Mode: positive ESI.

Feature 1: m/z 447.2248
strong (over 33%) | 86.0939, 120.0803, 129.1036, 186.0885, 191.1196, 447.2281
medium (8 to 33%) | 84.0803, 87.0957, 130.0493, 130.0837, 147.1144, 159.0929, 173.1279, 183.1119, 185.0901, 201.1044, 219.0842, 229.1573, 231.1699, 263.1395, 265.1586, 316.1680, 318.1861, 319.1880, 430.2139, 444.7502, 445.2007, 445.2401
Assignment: By mass alone: 130.0493 C5H8NO3+, 120.0803 C8H10N+, 84.0803 C5H10N+. Formula: undetermined. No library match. Retention time: 3.3 min.

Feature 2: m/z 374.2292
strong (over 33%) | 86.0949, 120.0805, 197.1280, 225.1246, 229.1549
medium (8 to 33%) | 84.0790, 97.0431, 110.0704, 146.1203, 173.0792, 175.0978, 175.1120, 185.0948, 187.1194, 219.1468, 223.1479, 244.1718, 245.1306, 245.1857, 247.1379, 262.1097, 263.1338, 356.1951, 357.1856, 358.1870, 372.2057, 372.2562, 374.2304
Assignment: Mass differences fit C5H7NO3 to 245.1857. By mass alone: 120.0805 C8H10N+, 110.0704 C5H8N3+. Formula: undetermined. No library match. Retention time: 3.3 min.

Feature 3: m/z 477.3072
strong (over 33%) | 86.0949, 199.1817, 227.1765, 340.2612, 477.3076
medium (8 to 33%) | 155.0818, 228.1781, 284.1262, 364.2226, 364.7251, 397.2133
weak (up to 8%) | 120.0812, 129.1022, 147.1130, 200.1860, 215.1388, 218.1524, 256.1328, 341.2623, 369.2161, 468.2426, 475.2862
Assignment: C23H42N4NaO5+; most likely C23H42N4O5 as [M+Na]+. No structure assigned. Likely class: Polypeptides. Another ion of the same compound would help confirm this. Retention time: 3.3 min.
Fragment ions: m/z 120.0812 C8H10N+ | m/z 129.1022 C6H13N2O+ | m/z 256.1328 C16H18NO2+ | m/z 477.3076 precursor

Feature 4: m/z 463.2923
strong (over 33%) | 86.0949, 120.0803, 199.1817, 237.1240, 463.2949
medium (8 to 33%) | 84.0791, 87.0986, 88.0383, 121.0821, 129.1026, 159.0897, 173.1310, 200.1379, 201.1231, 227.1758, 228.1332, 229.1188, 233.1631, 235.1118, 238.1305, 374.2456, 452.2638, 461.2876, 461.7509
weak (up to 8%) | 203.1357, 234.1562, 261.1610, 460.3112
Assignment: By mass alone: 129.1026 C6H13N2O+, 120.0803 C8H10N+, 88.0383 C3H6NO2+. Formula: undetermined. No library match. Retention time: 3.3 min.

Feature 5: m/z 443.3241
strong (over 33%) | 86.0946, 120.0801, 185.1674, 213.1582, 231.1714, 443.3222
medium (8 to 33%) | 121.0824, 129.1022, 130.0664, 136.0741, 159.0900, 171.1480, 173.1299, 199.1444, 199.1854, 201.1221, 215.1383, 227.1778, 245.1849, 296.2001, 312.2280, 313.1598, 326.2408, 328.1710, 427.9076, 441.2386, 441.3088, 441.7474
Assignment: C22H43N4O5+; most likely C22H42N4O5 as [M+H]+. No structure assigned. This scan alone may not settle the call. Retention time: 3.3 min.
Fragment ions: m/z 120.0801 C8H10N+ | m/z 129.1022 C6H13N2O+ | m/z 136.0741 C6H8N4+• | m/z 171.1480 C9H19N2O+ | m/z 199.1444 C10H19N2O2+ | m/z 201.1221 C9H17N2O3+ | m/z 213.1582 C11H21N2O2+ | m/z 215.1383 C10H19N2O3+ | m/z 227.1778 C17H23+ | m/z 231.1714 C11H23N2O3+ | m/z 245.1849 C12H25N2O3+ | m/z 296.2001 C20H26NO+ | m/z 312.2280 C16H30N3O3+ | m/z 326.2408 C17H32N3O3+ | m/z 443.3222 precursor

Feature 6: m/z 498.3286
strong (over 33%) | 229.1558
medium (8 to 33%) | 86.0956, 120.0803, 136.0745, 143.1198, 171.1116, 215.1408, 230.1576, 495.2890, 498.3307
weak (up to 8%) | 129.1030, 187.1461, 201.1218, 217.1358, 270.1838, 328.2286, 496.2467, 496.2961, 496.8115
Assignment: C24H44N5O6+; most likely C24H43N5O6 as [M+H]+. No structure assigned. Retention time: 3.4 min.
Fragment ions: m/z 86.0956 C5H12N+ | m/z 120.0803 C8H10N+ | m/z 129.1030 C6H13N2O+ | m/z 136.0745 C8H10NO+ | m/z 171.1116 C8H15N2O2+ | m/z 215.1408 C13H17N3+• | m/z 229.1558 C11H21N2O3+ | m/z 270.1838 C18H24NO+ | m/z 328.2286 C21H30NO2+ | m/z 498.3307 precursor

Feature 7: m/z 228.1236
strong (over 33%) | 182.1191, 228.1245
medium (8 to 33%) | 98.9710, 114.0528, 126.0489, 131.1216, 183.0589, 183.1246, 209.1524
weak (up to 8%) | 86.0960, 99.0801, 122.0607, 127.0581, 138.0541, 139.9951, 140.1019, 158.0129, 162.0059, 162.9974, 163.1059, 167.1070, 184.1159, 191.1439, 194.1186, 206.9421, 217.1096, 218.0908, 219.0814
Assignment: The ion is C11H18NO4+. Retention time: 3.4 min.

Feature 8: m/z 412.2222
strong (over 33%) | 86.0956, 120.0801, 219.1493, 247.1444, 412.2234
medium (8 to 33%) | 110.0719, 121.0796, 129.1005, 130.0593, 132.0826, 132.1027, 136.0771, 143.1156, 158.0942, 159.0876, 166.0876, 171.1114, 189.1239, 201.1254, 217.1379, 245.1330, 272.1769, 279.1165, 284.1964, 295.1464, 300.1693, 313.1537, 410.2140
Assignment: C23H30N3O4+; most likely C23H29N3O4 as [M+H]+. No structure assigned. This scan alone may not settle the call. Retention time: 3.4 min.
Fragment ions: m/z 86.0956 C5H12N+ | m/z 110.0719 C5H8N3+ | m/z 120.0801 C8H10N+ | m/z 132.1027 C6H14NO2+ | m/z 171.1114 C8H15N2O2+ | m/z 189.1239 C8H17N2O3+ | m/z 201.1254 C12H15N3+• | m/z 219.1493 C13H19N2O+ | m/z 245.1330 C19H17+ | m/z 247.1444 C14H19N2O2+ | m/z 279.1165 C22H15+ | m/z 300.1693 C17H22N3O2+ | m/z 313.1537 C18H21N2O3+ (C5H9NO lost) | m/z 412.2234 precursor
Structure candidates for C23H29N3O4 [M+H]+, most likely first: Phe-Val-Phe, CC(C)C(NC(=O)C(N)Cc1ccccc1)C(=O)NC(Cc1ccccc1)C(=O)O, p=0.24 | Val-Phe-Phe, CC(C)C(N)C(=O)NC(Cc1ccccc1)C(=O)NC(Cc1ccccc1)C(=O)O, p=0.05 | not listed, p=0.71

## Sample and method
Organism: Mus musculus
Acquired on: maXis
Preparation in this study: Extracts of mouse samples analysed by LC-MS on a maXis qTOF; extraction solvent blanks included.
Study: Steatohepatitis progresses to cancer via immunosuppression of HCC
